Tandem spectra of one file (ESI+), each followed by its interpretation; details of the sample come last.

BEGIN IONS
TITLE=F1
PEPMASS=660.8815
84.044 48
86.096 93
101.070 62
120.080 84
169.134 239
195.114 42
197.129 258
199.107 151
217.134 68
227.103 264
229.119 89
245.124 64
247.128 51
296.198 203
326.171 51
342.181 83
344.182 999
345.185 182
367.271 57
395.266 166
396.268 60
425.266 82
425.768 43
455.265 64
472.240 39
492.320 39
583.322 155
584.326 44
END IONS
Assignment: Low-mass fragments fit 101.070 C4H9N2O+, 86.096 C5H12N+. Retention time: 2.9 min.

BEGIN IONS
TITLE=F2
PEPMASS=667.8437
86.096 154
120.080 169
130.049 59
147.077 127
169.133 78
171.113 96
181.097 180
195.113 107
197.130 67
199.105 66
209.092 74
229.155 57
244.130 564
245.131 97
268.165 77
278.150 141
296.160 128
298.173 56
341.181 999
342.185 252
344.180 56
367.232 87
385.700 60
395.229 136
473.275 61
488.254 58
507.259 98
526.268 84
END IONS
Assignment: Low-mass fragments fit 86.096 C5H12N+. Retention time: 2.9 min.

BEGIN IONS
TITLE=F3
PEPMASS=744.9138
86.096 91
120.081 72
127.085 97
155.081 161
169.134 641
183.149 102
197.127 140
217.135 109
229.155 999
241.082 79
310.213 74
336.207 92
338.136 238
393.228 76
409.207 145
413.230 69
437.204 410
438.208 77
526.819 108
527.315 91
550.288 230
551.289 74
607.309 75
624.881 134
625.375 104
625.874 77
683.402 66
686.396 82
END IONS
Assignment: Low-mass fragments fit 86.096 C5H12N+. Retention time: 2.9 min.

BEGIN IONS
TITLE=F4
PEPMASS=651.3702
130.050 31
136.079 49
147.075 162 C5H11N2O3+
173.139 19
184.128 33
215.140 25
217.133 24
227.100 51
229.154 34
230.114 49 C9H16N3O4+
244.130 999
245.131 117
251.105 29
265.121 23
309.180 165
310.182 36
310.300 20
316.192 19
320.699 23
323.094 26
344.177 23
379.205 20
408.250 59
409.255 35
409.287 23
502.228 23
647.845 20
648.332 31
END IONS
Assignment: C31H51N6O9+; most likely C31H50N6O9 as [M+H]+. No structure assigned. (p = 0.89). Retention time: 3.1 min.

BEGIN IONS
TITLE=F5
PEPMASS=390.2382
84.080 40 C5H10N+
86.095 64
87.044 46 C4H7O2+
105.066 52 C3H9N2O2+
120.081 151
121.027 47 C7H5O2+
131.080 39
132.081 259 C9H10N+
147.063 38
157.016 43
159.101 41 C8H15O3+
174.125 60
188.143 897 C13H18N+
193.096 70 C10H13N2O2+
207.138 46 C13H19O2+
217.173 122
218.174 41
231.156 69
245.166 258
246.168 43
273.160 416 C16H21N2O2+
274.155 63 C15H20N3O2+
277.154 999 C15H21N2O3+
278.157 69
291.170 89 C16H23N2O3+
304.182 43 C20H22N3+
327.250 39
390.240 653 C21H32N3O4+ (precursor)
END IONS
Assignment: Best ion formula, uncertain: C21H32N3O4+. (p = 0.78). Retention time: 3.1 min.

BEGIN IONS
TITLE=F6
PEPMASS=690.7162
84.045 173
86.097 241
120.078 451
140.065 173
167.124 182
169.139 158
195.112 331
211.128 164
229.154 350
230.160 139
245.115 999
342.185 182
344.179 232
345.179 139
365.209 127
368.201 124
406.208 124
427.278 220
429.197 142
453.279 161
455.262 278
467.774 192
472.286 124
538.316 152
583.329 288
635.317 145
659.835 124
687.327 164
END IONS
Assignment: Low-mass fragments fit 86.097 C5H12N+, 84.045 C4H6NO+. Retention time: 3.1 min.

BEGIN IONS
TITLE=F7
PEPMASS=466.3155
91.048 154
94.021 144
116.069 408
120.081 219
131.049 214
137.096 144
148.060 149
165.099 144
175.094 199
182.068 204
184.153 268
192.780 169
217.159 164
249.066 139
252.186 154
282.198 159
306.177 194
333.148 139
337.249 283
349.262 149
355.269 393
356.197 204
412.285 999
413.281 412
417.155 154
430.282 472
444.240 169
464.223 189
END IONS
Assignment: Best ion formula, uncertain: C26H44NO6+. Retention time: 3.1 min.

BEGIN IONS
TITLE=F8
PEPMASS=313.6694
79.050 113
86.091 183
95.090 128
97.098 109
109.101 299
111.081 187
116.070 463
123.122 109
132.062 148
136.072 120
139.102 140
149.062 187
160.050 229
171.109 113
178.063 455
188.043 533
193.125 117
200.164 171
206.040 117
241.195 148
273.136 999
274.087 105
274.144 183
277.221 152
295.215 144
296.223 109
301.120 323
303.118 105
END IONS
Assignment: Low-mass fragments fit 111.081 C7H11O+, 109.101 C8H13+. Retention time: 3.1 min.

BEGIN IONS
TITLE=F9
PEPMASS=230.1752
84.033 41
85.066 56
86.097 689 C5H12N+
99.078 175
107.953 54
109.067 47
125.073 39
125.087 56
132.100 999 C6H14NO2+
153.099 49
175.115 45
178.122 56 C11H16NO+
181.093 116
184.171 106
188.024 30
201.008 41
211.129 32
212.132 54
212.165 35
219.086 63
230.178 121
END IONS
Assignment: C12H24NO3+; most likely C12H23NO3 as [M+H]+. No structure assigned. Class: Carboxylic acids and derivatives. A better scan would help confirm this. (p = 0.92). Retention time: 3.2 min.

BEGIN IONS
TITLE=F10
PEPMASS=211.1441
86.095 158 C5H12N+
108.912 54
114.091 143 C6H12NO+
127.085 52 C6H11N2O+
138.102 56
138.120 56
143.995 24
154.073 63 C7H10N2O2+•
165.004 37
165.090 50 C10H13O2+
170.167 26
173.053 41
179.095 74 C10H13NO2+•
183.145 56
188.015 56
188.070 56
195.007 56
211.144 999 C11H19N2O2+ (precursor)
END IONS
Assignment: [M+H]+ of C11H18N2O2; a weak lead is Cyclo(proline-leucine), CC(C)CC1NC(=O)C2CCCN2C1=O or something close to it. Class: Carboxylic acids and derivatives. (p = 0.60). Retention time: 3.2 min.
Candidates for C11H18N2O2 [M+H]+, with the chance of each: Cyclo(proline-leucine), CC(C)CC1NC(=O)C2CCCN2C1=O, p=39%; CCCCC1NC(=O)C2CCCN2C1=O, p=5%; none of these, p=56%

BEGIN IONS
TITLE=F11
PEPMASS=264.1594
99.078 178
103.052 156
120.080 977
131.004 53
150.011 69
166.087 999 C9H12NO2+
167.070 84 C9H11O3+
167.094 66
169.095 34
188.981 75
206.999 81
240.998 53
244.157 37
245.138 75
250.126 84
254.159 87
END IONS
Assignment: C15H22NO3+; most likely C15H21NO3 as [M+H]+. No structure assigned. A better scan would help confirm this. (p = 0.92). Retention time: 3.3 min.
Candidates for C15H21NO3 [M+H]+, with the chance of each: 2-(4-methylpentanoylamino)-3-phenylpropanoic acid, CC(C)CCC(=O)NC(Cc1ccccc1)C(=O)O, p=12%; Phe-C6:0, CCCCCC(=O)NC(Cc1ccccc1)C(=O)O, p=5%; none of these, p=83%

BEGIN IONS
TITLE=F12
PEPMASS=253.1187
84.961 91
86.096 618 C5H12N+
112.110 109
122.021 54
126.968 94
139.042 65
159.107 51
179.109 84
192.098 91
207.114 999 C11H15N2O2+
208.117 127
210.989 105
211.172 58
217.087 102
235.097 58
END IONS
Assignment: C12H17N2O4+; most likely C12H16N2O4 as [M+H]+. No structure assigned. A better scan would help confirm this. (p = 0.77). Retention time: 3.3 min.

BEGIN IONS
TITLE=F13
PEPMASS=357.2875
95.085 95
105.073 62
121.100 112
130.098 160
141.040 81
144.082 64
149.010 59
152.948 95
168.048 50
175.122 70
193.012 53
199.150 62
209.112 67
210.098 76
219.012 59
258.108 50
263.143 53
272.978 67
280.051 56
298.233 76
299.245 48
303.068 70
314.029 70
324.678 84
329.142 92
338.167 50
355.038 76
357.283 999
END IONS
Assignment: Ion formula C18H37N4O3+; adduct and structure open. A better scan would help confirm this. Retention time: 3.3 min.

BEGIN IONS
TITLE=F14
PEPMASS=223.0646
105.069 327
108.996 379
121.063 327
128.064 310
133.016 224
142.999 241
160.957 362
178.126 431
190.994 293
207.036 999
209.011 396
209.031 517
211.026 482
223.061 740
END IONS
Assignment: Reads as siloxane background ion. A better scan would help confirm this. (p = 0.93). Retention time: 3.3 min.

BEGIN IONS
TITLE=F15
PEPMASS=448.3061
76.038 122 C2H6NO2+
81.070 53 C6H9+
85.064 67 C5H9O+
93.070 64 C7H9+
95.085 107 C7H11+
105.070 66 C8H9+
123.078 62
129.072 57
145.099 53
147.082 63
161.089 66
173.097 91 C12H13O+
173.135 60
175.111 139 C12H15O+
199.147 98 C15H19+
209.137 59 C9H21O5+
215.147 73
229.161 67
243.180 57
263.183 54 C13H27O5+
271.204 54 C19H27O+
319.238 66
337.255 249
338.254 76
355.265 999 C24H35O2+
356.266 185
430.295 495 C26H40NO4+
431.296 122
END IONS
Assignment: Ion formula C26H42NO5+; adduct and structure open. A better scan would help confirm this. (p = 0.93). Retention time: 3.3 min.

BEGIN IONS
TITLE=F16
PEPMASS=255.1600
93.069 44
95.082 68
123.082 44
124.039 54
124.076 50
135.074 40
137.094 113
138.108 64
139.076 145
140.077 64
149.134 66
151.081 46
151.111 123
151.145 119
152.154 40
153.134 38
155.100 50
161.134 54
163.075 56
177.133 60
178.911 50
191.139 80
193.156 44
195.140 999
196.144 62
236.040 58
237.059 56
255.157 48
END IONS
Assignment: Ion formula C14H23O4+; adduct and structure open. A better scan would help confirm this. Some main peaks are unassigned, so the spectrum may be mixed. Retention time: 3.4 min.

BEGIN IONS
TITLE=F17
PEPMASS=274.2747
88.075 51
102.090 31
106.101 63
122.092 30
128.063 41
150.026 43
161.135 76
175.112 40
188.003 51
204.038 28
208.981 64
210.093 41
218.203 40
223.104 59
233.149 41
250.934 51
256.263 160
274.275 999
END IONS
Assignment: Ion formula C16H36NO2+; adduct and structure open. Retention time: 3.4 min.

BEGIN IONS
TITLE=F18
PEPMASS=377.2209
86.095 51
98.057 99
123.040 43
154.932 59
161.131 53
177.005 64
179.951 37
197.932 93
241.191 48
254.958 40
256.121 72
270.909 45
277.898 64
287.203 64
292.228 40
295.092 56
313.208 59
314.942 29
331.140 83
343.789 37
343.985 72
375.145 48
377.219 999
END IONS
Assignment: Best ion formula, uncertain: C22H30N2NaO2+. This ion alone may not settle the call. Retention time: 3.5 min.

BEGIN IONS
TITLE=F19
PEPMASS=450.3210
76.036 117
107.087 50
120.997 60
155.073 61
158.092 52
159.116 69 C12H15+
167.054 58
177.127 48 C12H17O+
177.155 48
198.110 89
199.151 58
205.087 50 C12H13O3+
211.147 58 C16H19+
212.128 50 C11H18NO3+
238.139 76
253.169 80
255.912 56
257.172 67
264.159 50 C15H22NO3+
321.259 106 C24H33+
339.275 190
340.270 74
345.224 58
389.223 50
414.302 999 C26H40NO3+
415.299 348
416.304 82
432.314 67
END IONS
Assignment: Tentatively glycodeoxycholic acid, CC(CCC(=O)NCC(=O)O)C1CCC2C3CCC4CC(O)CCC4(C)C3CC(O)C12C (C26H43NO5, [M+H]+). Class: Steroids and steroid derivatives. (p = 0.58). Retention time: 3.6 min.
Candidates for C26H43NO5 [M+H]+, with the chance of each: glycodeoxycholic acid, CC(CCC(=O)NCC(=O)O)C1CCC2C3CCC4CC(O)CCC4(C)C3CC(O)C12C, p=58%; none of these, p=42%

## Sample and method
Species named by the depositors: Homo sapiens
Acquired on: maXis
Preparation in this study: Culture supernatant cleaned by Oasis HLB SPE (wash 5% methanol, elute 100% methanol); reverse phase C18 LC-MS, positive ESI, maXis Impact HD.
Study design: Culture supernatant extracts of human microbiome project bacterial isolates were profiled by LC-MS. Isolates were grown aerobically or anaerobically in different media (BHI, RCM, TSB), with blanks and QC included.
This injection: setting: anaerobic; medium: brain heart infusion broth; strain: Clostridium sp. HGF2; extract: SPE, 100% methanol elution; method: C18 reverse phase, positive ESI, maXis Impact HD; material: culture supernatant
Data set: HMP cultures full set
Tags: bacteria, cultures, gut
